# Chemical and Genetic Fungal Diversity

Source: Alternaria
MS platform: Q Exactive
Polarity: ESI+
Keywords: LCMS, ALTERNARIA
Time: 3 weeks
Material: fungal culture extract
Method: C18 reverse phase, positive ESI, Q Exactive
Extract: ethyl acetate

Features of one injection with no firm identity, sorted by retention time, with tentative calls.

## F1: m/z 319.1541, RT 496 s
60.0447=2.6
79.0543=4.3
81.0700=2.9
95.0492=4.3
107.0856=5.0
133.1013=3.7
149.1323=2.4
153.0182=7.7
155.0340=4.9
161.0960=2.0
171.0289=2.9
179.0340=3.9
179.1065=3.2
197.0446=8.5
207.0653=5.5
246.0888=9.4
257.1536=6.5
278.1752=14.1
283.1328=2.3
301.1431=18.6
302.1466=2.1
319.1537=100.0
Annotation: Likely formula C18H22O5 ([M+H]+, ion C18H23O5+).
Fragment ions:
79.0543 C6H7+
81.0700 C6H9+
95.0492 C6H7O+
107.0856 C8H11+
133.1013 C10H13+ loss of C8H10O5
149.1323 C11H17+ loss of C7H6O5
153.0182 C7H5O4+ loss of C11H18O
155.0340 C7H7O4+ loss of C11H16O
161.0960 C11H13O+ loss of C7H10O4
171.0289 C7H7O5+ loss of C11H16
179.0340 C9H7O4+ loss of C9H16O
179.1065 C11H15O2+ loss of C7H8O3
197.0446 C9H9O5+ loss of C9H14
207.0653 C11H11O4+ loss of C7H12O
246.0888 C14H14O4+•
257.1536 C17H21O2+ loss of CH2O3
283.1328 C18H19O3+ loss of 2 H2O
301.1431 C18H21O4+ loss of H2O
319.1537 C18H23O5+ (precursor)

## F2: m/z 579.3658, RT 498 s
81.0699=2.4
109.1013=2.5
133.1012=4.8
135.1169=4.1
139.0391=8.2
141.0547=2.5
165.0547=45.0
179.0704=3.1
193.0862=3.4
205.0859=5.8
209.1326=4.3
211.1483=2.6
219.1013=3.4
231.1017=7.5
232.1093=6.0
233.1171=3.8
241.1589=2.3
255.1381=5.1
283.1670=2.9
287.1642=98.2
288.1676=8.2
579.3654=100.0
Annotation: Fragments with one fitting formula: 139.0391 C7H7O3+. Candidate ion formulas, none certain: C34H52NaO6+ 0.09.

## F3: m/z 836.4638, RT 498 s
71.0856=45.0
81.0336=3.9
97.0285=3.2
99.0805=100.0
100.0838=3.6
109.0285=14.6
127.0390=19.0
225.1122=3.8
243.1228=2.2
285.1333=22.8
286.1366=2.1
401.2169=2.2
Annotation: Fragments with one fitting formula: 127.0390 C6H7O3+, 109.0285 C6H5O2+, 99.0805 C6H11O+, 71.0856 C5H11+.

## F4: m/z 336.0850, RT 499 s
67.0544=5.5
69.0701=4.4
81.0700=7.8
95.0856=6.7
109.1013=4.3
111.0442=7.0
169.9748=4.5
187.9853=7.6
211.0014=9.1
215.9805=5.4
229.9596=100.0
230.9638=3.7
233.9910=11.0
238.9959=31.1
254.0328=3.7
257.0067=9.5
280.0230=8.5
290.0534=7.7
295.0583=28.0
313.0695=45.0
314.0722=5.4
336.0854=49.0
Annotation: Fragments with one fitting formula: 111.0442 C6H7O2+, 95.0856 C7H11+, 81.0700 C6H9+, 67.0544 C5H7+.

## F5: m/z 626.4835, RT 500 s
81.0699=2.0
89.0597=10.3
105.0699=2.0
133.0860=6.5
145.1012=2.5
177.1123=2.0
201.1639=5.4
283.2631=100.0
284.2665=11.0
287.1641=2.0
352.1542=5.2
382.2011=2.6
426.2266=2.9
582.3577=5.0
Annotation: [M+NH4]+ of C32H64O10; probably CCCCCCCCCCCCCCCC(=O)OCCOCCOCCOCCOCCOCCOCCOCCO or a near isomer. Class: Fatty Acyls.
Possible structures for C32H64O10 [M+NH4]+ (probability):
CCCCCCCCCCCCCCCC(=O)OCCOCCOCCOCCOCCOCCOCCOCCO 0.77
something else 0.23
Fragment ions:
89.0597 C4H9O2+
133.0860 C6H13O3+
201.1639 C15H21+
283.2631 C18H35O2+

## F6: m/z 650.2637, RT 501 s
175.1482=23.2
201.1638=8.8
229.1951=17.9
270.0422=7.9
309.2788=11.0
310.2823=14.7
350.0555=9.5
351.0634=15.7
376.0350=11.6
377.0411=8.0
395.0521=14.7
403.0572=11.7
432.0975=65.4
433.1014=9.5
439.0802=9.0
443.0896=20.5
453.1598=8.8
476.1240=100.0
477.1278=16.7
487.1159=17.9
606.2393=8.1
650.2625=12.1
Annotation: Unassigned.

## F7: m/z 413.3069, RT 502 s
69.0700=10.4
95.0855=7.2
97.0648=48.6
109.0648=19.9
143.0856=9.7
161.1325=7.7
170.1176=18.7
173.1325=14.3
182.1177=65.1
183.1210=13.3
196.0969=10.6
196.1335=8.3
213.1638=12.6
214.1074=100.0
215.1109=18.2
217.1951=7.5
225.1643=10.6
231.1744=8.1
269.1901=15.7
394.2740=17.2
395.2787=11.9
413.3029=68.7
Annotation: Best ion formula, uncertain: C27H41O3+. Some main peaks are unassigned, so the spectrum may be mixed.

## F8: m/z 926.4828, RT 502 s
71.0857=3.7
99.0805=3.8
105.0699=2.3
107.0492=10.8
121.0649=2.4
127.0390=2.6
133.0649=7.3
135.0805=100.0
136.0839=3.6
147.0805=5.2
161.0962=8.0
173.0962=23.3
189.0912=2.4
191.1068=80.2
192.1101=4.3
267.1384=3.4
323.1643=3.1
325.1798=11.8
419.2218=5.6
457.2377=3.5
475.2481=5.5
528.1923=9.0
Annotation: [M+NH4]+ of C57H64O10; best candidate, uncertain: CC(C)(c1ccc(OCC(O)COc2ccc(C(C)(C)c3ccc(OCC4CO4)cc3)cc2)cc1)c1ccc(OCC(O)COc2ccc(C(C)(C)c3ccc(OCC4CO4)cc3)cc2)cc1. Class: Benzene and substituted derivatives.
Possible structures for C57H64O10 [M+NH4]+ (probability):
CC(C)(c1ccc(OCC(O)COc2ccc(C(C)(C)c3ccc(OCC4CO4)cc3)cc2)cc1)c1ccc(OCC(O)COc2ccc(C(C)(C)c3ccc(OCC4CO4)cc3)cc2)cc1 0.65
something else 0.35
Fragment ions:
107.0492 C7H7O+
133.0649 C9H9O+
135.0805 C9H11O+
147.0805 C10H11O+
161.0962 C11H13O+
173.0962 C12H13O+
191.1068 C12H15O2+
325.1798 C21H25O3+
419.2218 C27H31O4+
475.2481 C30H35O5+

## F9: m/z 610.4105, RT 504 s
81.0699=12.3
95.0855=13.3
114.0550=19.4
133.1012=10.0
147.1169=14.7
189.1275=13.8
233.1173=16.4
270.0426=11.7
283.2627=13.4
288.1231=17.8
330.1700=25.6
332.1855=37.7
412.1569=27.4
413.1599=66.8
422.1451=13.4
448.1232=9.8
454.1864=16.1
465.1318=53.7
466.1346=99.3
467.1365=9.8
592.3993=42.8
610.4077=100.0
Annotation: Best ion formula, uncertain: C37H56NO6+. A better scan would help confirm this.

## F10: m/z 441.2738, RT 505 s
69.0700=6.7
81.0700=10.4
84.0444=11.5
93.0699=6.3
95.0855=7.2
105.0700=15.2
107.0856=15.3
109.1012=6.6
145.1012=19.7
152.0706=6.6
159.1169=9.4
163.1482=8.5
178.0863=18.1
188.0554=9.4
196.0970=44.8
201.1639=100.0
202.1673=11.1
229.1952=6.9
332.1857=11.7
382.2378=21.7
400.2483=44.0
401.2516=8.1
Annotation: Best ion formula, uncertain: C26H37N2O4+. Another ion of the same compound would help confirm this.
Fragment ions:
69.0700 C5H9+
81.0700 C6H9+
84.0444 C4H6NO+
93.0699 C7H9+
95.0855 C7H11+
105.0700 C8H9+
107.0856 C8H11+
109.1012 C8H13+
145.1012 C11H13+
152.0706 C8H10NO2+
159.1169 C12H15+
163.1482 C12H19+
178.0863 C10H12NO2+
196.0970 C10H14NO3+
201.1639 C15H21+
229.1952 C17H25+
332.1857 C19H26NO4+ loss of C7H11N
382.2378 C24H32NO3+ loss of C2H5NO
400.2483 C24H34NO4+ loss of C2H3N

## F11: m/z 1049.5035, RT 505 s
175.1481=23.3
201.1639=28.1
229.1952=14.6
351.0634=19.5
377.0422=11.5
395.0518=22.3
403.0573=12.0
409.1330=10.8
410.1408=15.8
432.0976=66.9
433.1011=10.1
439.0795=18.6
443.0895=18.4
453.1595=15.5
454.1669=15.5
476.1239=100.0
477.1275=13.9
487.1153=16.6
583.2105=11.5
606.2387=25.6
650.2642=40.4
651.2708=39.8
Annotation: No confident match or formula.

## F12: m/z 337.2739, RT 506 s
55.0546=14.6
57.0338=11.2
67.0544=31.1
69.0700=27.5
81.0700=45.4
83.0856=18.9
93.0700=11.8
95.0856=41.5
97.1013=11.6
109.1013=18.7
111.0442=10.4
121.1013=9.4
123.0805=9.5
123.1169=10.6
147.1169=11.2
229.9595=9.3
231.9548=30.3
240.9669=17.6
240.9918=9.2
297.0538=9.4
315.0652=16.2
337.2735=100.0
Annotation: Probably MG 18:2, C21H38O4, as [M+H-H2O]+.
Fragment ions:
55.0546 C4H7+
57.0338 C3H5O+
67.0544 C5H7+
69.0700 C5H9+
81.0700 C6H9+
83.0856 C6H11+
93.0700 C7H9+
95.0856 C7H11+
97.1013 C7H13+
109.1013 C8H13+
111.0442 C6H7O2+
121.1013 C9H13+
123.0805 C8H11O+
123.1169 C9H15+
147.1169 C11H15+ loss of C10H22O3
337.2735 C21H37O3+ (precursor)

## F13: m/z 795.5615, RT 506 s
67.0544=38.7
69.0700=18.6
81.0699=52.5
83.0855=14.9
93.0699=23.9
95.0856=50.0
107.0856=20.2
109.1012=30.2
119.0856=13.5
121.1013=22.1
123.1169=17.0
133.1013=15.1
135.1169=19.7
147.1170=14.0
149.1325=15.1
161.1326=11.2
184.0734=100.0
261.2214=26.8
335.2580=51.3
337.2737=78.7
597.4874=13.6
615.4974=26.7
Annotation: Mass differences fit C6H12O6 to 615.4974. Fragments with one fitting formula: 161.1326 C12H17+, 149.1325 C11H17+, 147.1170 C11H15+, 135.1169 C10H15+, 133.1013 C10H13+, 123.1169 C9H15+, 121.1013 C9H13+, 119.0856 C9H11+, 109.1012 C8H13+, 107.0856 C8H11+, 95.0856 C7H11+, 93.0699 C7H9+, 83.0855 C6H11+, 81.0699 C6H9+, 69.0700 C5H9+, 67.0544 C5H7+.

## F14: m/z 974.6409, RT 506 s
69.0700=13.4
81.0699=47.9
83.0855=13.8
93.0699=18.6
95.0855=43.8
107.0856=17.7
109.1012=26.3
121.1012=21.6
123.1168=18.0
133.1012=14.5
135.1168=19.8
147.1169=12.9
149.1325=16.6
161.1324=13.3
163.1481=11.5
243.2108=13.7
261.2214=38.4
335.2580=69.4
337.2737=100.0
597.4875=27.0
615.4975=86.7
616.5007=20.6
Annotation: Fragments with one fitting formula: 163.1481 C12H19+, 161.1324 C12H17+, 149.1325 C11H17+, 147.1169 C11H15+, 135.1168 C10H15+, 133.1012 C10H13+, 123.1168 C9H15+, 121.1012 C9H13+, 109.1012 C8H13+, 107.0856 C8H11+, 95.0855 C7H11+, 93.0699 C7H9+, 83.0855 C6H11+, 81.0699 C6H9+, 69.0700 C5H9+.

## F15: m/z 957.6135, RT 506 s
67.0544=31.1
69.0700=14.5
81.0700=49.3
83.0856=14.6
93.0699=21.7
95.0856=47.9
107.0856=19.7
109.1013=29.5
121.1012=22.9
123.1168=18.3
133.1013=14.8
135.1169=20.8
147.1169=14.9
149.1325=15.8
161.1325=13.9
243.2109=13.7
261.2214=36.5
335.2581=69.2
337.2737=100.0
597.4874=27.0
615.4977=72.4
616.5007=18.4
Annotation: Fragments with one fitting formula: 161.1325 C12H17+, 149.1325 C11H17+, 147.1169 C11H15+, 135.1169 C10H15+, 133.1013 C10H13+, 123.1168 C9H15+, 121.1012 C9H13+, 109.1013 C8H13+, 107.0856 C8H11+, 95.0856 C7H11+, 93.0699 C7H9+, 83.0856 C6H11+, 81.0700 C6H9+, 69.0700 C5H9+, 67.0544 C5H7+.

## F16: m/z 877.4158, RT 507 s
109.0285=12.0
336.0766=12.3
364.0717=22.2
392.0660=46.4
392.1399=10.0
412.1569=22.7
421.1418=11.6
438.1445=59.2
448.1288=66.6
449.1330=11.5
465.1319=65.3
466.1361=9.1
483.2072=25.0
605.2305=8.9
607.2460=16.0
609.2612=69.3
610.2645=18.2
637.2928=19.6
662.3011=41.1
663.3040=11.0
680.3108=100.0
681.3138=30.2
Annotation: Fragments with one fitting formula: 109.0285 C6H5O2+.

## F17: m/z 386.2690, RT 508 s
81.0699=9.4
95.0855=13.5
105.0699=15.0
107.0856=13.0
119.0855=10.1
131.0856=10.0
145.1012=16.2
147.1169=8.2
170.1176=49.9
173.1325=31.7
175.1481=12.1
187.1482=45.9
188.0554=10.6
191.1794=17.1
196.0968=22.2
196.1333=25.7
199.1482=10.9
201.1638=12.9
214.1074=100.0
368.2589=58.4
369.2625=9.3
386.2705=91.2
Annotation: Likely formula C24H35NO3 ([M+H]+, ion C24H36NO3+).
Fragment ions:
81.0699 C6H9+
95.0855 C7H11+
105.0699 C8H9+
107.0856 C8H11+
119.0855 C9H11+
131.0856 C10H11+
145.1012 C11H13+
147.1169 C11H15+
170.1176 C9H16NO2+
173.1325 C13H17+
175.1481 C13H19+
187.1482 C14H19+ loss of C10H17NO3
191.1794 C14H23+ loss of C10H13NO3
196.0968 C10H14NO3+ loss of C14H22
196.1333 C11H18NO2+ loss of C13H18O
199.1482 C15H19+ loss of C9H17NO3
201.1638 C15H21+ loss of C9H15NO3
368.2589 C24H34NO2+ loss of H2O
386.2705 C24H36NO3+ (precursor)

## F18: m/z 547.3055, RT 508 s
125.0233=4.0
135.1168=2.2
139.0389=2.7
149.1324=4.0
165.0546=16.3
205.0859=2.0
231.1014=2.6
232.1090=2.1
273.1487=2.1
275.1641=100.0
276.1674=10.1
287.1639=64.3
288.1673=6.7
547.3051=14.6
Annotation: Candidate ion formulas, none certain: C26H47N2O8S+ 0.21.

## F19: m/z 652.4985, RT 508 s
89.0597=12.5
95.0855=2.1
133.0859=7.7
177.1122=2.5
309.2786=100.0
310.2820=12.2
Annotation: Tentatively CCCCCCCCC=CCCCCCCCC(=O)OCCOCCOCCOCCOCCOCCOCCOCCO or a related isomer (C34H66O10, [M+NH4]+). Class: Fatty Acyls.
Possible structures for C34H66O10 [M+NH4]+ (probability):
CCCCCCCCC=CCCCCCCCC(=O)OCCOCCOCCOCCOCCOCCOCCOCCO 0.59
something else 0.41
Fragment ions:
309.2786 C20H37O2+

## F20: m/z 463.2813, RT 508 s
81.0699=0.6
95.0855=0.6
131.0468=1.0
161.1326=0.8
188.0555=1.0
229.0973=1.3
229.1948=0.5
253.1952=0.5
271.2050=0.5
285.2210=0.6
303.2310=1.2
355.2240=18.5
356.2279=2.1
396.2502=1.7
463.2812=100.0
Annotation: Likely formula C28H40O4 ([M+Na]+, ion C28H40NaO4+).
Possible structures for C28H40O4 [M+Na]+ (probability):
Jiangxienone, CC(C)C(C)C=CC(C)C1CCC2C(=CC(=O)OC3(C)CCC=CC3=O)C(=O)CCC21C 0.48
something else 0.52
Fragment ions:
131.0468 C7H8NaO+
161.1326 C12H17+
303.2310 C20H31O2+ loss of C8H9NaO2
355.2240 C21H32NaO3+ loss of C7H8O
463.2812 C28H40NaO4+ (precursor)

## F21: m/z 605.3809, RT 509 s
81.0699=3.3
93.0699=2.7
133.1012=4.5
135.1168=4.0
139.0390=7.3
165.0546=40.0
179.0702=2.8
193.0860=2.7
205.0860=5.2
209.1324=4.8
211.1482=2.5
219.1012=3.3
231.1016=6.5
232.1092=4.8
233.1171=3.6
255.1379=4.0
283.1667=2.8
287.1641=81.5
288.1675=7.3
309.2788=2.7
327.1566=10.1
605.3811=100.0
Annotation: Likely formula C36H54O6 ([M+Na]+, ion C36H54NaO6+). A better scan would help confirm this.
Fragment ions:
81.0699 C6H9+
133.1012 C10H13+
135.1168 C10H15+
139.0390 C7H7O3+
165.0546 C9H9O3+
205.0860 C12H13O3+
209.1324 C16H17+
219.1012 C13H15O3+
231.1016 C14H15O3+
233.1171 C14H17O3+
255.1379 C17H19O2+
287.1641 C18H23O3+
327.1566 C18H24NaO4+
605.3811 C36H54NaO6+ (precursor)

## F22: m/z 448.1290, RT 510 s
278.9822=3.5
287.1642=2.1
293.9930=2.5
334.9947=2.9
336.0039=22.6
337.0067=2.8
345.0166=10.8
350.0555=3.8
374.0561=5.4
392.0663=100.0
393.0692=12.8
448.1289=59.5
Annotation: Reads as metal adduct ion.
